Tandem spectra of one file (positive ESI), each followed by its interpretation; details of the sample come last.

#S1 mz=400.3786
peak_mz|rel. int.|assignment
311.2939|999|C20H39O2+
312.2967|202|
400.3760|90|precursor
Call: [M]+ of C24H50NO3; a weak lead is 2-hydroxyethyl-dimethyl-(2-octadecanoyloxyethyl)azanium, CCCCCCCCCCCCCCCCCC(=O)OCC[N+](C)(C)CCO or something close to it. Confidence 0.59. It comes off at 9.2 min.
Chance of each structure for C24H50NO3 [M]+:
- 2-hydroxyethyl-dimethyl-(2-octadecanoyloxyethyl)azanium, CCCCCCCCCCCCCCCCCC(=O)OCC[N+](C)(C)CCO, p=59%
- something else, p=41%

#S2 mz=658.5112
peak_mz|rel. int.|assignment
113.1313|58|C8H17+
117.0920|117|C6H13O2+
125.1331|79|C9H17+
127.1480|76|C9H19+
131.0697|79|C6H11O3+
133.0864|999|C6H13O3+
134.0900|120|
135.0977|67|
141.1640|88|C10H21+
175.0963|65|C8H15O4+
177.1123|794|C8H17O4+
178.1136|82|
179.1246|56|
183.2104|358|C13H27+
184.2124|93|
219.1256|58|
221.1377|255|C10H21O5+
227.2361|141|C15H31O+
265.1651|113|C12H25O6+
271.2612|226|C17H35O2+
272.2639|68|
283.1776|89|
309.1965|56|
315.2886|98|C19H39O3+
316.2923|54|
353.2169|72|C16H33O8+
371.2203|58|
415.2577|94|C18H39O10+
459.2785|328|C20H43O11+
641.4833|333|C33H69O11+
642.4880|140|
643.4868|54|
658.5107|447|precursor
Call: [M+NH4]+ of C33H68O11; a weak lead is C13-Alcohol-10-ethoxylate, CCCCCCCCCCCCCOCCOCCOCCOCCOCCOCCOCCOCCOCCOCCO or something close to it. Class: Organooxygen compounds. Confidence 0.52. It comes off at 9.1 min.
Chance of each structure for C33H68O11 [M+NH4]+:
- C13-Alcohol-10-ethoxylate, CCCCCCCCCCCCCOCCOCCOCCOCCOCCOCCOCCOCCOCCOCCO, p=41%
- CC(C)CCCCCCCCCCOCCOCCOCCOCCOCCOCCOCCOCCOCCOCCO, p=4%
- something else, p=55%

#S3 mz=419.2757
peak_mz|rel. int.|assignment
293.1378|58|C14H22NaO5+
297.2778|88|C19H37O2+
298.2795|103|
333.1661|33|C17H26NaO5+
419.2756|999|precursor
Call: Ion formula probably C23H40NaO5+. Confidence 0.51. It comes off at 8.5 min.

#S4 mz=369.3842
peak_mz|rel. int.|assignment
283.2625|87|
324.3265|999|C21H42NO+
325.3308|236|
326.3338|52|
369.3836|258|precursor
Call: [M+H]+ of C23H48N2O; probably Stearamidopropyl dimethylamine, CCCCCCCCCCCCCCCCCC(=O)NCCCN(C)C or a near isomer. Class: Fatty Acyls. Confidence 0.80. It comes off at 8.6 min.
Chance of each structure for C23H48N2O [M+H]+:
- Stearamidopropyl dimethylamine, CCCCCCCCCCCCCCCCCC(=O)NCCCN(C)C, p=80%
- something else, p=20%

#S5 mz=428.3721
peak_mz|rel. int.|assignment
309.2781|999|C20H37O2+
310.2803|351|
311.2825|63|
428.3712|147|precursor
Call: [M]+ of C25H50NO4; a weak lead is CCCCCCCCC=CCCCCCCCC(=O)OCC[N+](C)(CCO)CCO or something close to it. Confidence 0.59. It comes off at 8.3 min.
Chance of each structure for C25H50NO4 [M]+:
- CCCCCCCCC=CCCCCCCCC(=O)OCC[N+](C)(CCO)CCO, p=59%
- something else, p=41%

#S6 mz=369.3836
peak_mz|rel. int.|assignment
283.2640|84|
324.3258|999|C21H42NO+
325.3295|241|
326.3348|50|
369.3821|187|precursor
Call: [M+H]+ of C23H48N2O; probably Stearamidopropyl dimethylamine, CCCCCCCCCCCCCCCCCC(=O)NCCCN(C)C or a near isomer. Class: Fatty Acyls. Confidence 0.80. It comes off at 8.6 min.
Chance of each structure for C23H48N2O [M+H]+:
- Stearamidopropyl dimethylamine, CCCCCCCCCCCCCCCCCC(=O)NCCCN(C)C, p=80%
- something else, p=20%

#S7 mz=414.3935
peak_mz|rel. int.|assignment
129.1049|75|
130.0843|56|C6H12NO2+
310.3122|195|C20H40NO+
311.3017|49|
325.3101|999|C21H41O2+
326.3138|419|
353.3517|53|
414.3891|111|precursor
Call: C25H52NO3+; most likely C25H52NO3 as [M]+. No structure assigned. Confidence 0.82. It comes off at 9.5 min.
Chance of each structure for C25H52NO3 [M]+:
- CCCCCCCCCCCCCCCCCC(=O)OCCC[N+](C)(C)CCO (in silico), p=11%
- something else, p=89%

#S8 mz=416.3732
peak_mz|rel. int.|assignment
283.2629|999|C18H35O2+
284.2663|234|
297.2783|55|C19H37O2+
416.3733|80|precursor
Call: Ion formula probably C24H50NO4+. Confidence 0.71. It comes off at 8.6 min.

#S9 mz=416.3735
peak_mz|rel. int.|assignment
297.2790|999|C19H37O2+
298.2817|201|
299.2856|74|
416.3684|152|precursor
Call: Ion formula probably C24H50NO4+. Confidence 0.75. It comes off at 8.5 min.
Chance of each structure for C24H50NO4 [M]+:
- CCCCCCCCCCCCCCCCC(=O)OCC[N+](C)(CCO)CCO (in silico), p=11%
- something else, p=89%

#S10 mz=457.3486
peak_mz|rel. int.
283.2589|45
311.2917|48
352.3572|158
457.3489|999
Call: Composition C24H50NaO6+; not identified further. Another ion of the same compound would help confirm this. It comes off at 9.5 min.

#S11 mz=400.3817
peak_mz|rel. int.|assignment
311.2970|999|C20H39O2+
312.2985|517|
313.3005|46|
400.3790|205|precursor
Call: [M]+ of C24H50NO3; a weak lead is 2-hydroxyethyl-dimethyl-(2-octadecanoyloxyethyl)azanium, CCCCCCCCCCCCCCCCCC(=O)OCC[N+](C)(C)CCO or something close to it. Confidence 0.59. It comes off at 9.0 min.
Chance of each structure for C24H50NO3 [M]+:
- 2-hydroxyethyl-dimethyl-(2-octadecanoyloxyethyl)azanium, CCCCCCCCCCCCCCCCCC(=O)OCC[N+](C)(C)CCO, p=59%
- something else, p=41%

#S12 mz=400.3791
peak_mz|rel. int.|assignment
311.2948|999|C20H39O2+
312.2975|205|
400.3779|92|precursor
Call: [M]+ of C24H50NO3; a weak lead is 2-hydroxyethyl-dimethyl-(2-octadecanoyloxyethyl)azanium, CCCCCCCCCCCCCCCCCC(=O)OCC[N+](C)(C)CCO or something close to it. Confidence 0.59. It comes off at 9.2 min.
Chance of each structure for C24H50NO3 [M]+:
- 2-hydroxyethyl-dimethyl-(2-octadecanoyloxyethyl)azanium, CCCCCCCCCCCCCCCCCC(=O)OCC[N+](C)(C)CCO, p=59%
- something else, p=41%

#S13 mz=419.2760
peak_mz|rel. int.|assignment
293.1358|36|C14H22NaO5+
297.2782|118|C19H37O2+
298.2789|75|
333.1667|32|C17H26NaO5+
417.3669|24|
419.2760|999|precursor
Call: Ion formula probably C23H40NaO5+. Another ion of the same compound would help confirm this. Confidence 0.69. It comes off at 8.5 min.

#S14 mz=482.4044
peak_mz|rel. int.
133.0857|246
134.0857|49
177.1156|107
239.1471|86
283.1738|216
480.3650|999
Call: C25H56NO7+; most likely C25H52O7 as [M+NH4]+. No structure assigned. It comes off at 9.1 min.

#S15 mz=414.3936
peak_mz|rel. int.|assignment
130.0865|48|C6H12NO2+
313.2103|44|
325.3099|999|C21H41O2+
326.3116|272|
414.3918|191|precursor
Call: C25H52NO3+; most likely C25H52NO3 as [M]+. No structure assigned. Confidence 0.85. It comes off at 9.5 min.
Chance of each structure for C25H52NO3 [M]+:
- CCCCCCCCCCCCCCCCCC(=O)OCCC[N+](C)(C)CCO (in silico), p=14%
- something else, p=86%

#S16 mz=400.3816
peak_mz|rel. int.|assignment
311.2968|999|C20H39O2+
312.2981|539|
313.2994|48|
400.3790|197|precursor
Call: [M]+ of C24H50NO3; a weak lead is 2-hydroxyethyl-dimethyl-(2-octadecanoyloxyethyl)azanium, CCCCCCCCCCCCCCCCCC(=O)OCC[N+](C)(C)CCO or something close to it. Confidence 0.59. It comes off at 9.0 min.
Chance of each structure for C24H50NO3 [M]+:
- 2-hydroxyethyl-dimethyl-(2-octadecanoyloxyethyl)azanium, CCCCCCCCCCCCCCCCCC(=O)OCC[N+](C)(C)CCO, p=59%
- something else, p=41%

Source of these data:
Source given for the study: Homo sapiens
MS platform: maXis
Run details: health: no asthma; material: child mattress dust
Title: Mattress Dust
